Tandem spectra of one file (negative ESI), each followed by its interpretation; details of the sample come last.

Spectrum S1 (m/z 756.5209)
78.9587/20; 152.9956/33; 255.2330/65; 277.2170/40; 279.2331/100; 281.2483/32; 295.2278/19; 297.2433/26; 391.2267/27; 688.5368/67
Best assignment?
C41H75NO9P-; most likely C41H76NO9P as [M-H]-. No structure assigned. Class: Glycerophospholipids. Elutes at 9.5 min. Energy setting: 30.
Peaks: 78.9587: O3P-; 152.9956: C3H6O5P-; 255.2330: C16H31O2-; 277.2170: C18H29O2-; 279.2331: C18H31O2-; 281.2483: C18H33O2-; 295.2278: C18H31O3-; 297.2433: C18H33O3-

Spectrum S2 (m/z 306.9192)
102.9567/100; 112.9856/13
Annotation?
Reads as inorganic or metal-containing ion. Elutes at 9.5 min. Energy setting: 30.

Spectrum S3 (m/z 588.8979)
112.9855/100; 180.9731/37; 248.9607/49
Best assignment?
Reads as inorganic or metal-containing ion. Elutes at 9.5 min. Energy setting: 30.

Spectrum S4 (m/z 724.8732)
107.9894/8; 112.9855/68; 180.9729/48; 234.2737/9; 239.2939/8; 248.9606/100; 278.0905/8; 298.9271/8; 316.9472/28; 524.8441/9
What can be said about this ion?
Probably not a sample metabolite as such: salt cluster ion, C11H7O18F6Na8-. Elutes at 9.5 min. Energy setting: 30.

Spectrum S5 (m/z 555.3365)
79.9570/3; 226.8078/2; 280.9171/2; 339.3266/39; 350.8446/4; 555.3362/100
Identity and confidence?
C30H51O7S-; most likely C30H52O7S as [M-H]-. No structure assigned. A better scan would help confirm this. Elutes at 9.5 min. Energy setting: 30.
Peaks: 339.3266: C22H43O2-; 555.3362: C30H51O7S- precursor

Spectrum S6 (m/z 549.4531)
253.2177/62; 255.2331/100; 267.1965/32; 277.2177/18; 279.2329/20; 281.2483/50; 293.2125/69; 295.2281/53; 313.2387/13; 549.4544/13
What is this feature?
C34H61O5-; most likely C34H62O5 as [M-H]-. No structure assigned. Elutes at 9.5 min. Energy setting: 30.
Peaks: 253.2177: C16H29O2-; 255.2331: C16H31O2-; 267.1965: C16H27O3-; 277.2177: C18H29O2-; 279.2329: C18H31O2-; 281.2483: C18H33O2-; 293.2125: C18H29O3-; 295.2281: C18H31O3-; 313.2387: C18H33O4-; 549.4544: C34H61O5- precursor

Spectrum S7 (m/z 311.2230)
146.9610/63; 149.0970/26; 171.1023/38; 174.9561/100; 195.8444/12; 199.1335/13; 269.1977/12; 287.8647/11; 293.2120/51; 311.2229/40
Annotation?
Tentative composition C18H31O4-. Elutes at 9.5 min. Energy setting: 30.

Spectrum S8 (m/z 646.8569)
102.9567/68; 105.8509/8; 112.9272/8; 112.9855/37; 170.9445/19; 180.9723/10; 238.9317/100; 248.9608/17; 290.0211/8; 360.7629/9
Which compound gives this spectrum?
Reads as inorganic or metal-containing ion. Elutes at 9.5 min. Energy setting: 30.

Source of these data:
Organism or sample type: Helicoverpa armigera
Mass spectrometer: Thermo Fusion Tribrid Orbitrap
Run details: material: whole larvae; method: negative mode; time: mid response (12-24 h); treatment: artificial diet (control); medium: artificial diet; sample source: Mid
Study: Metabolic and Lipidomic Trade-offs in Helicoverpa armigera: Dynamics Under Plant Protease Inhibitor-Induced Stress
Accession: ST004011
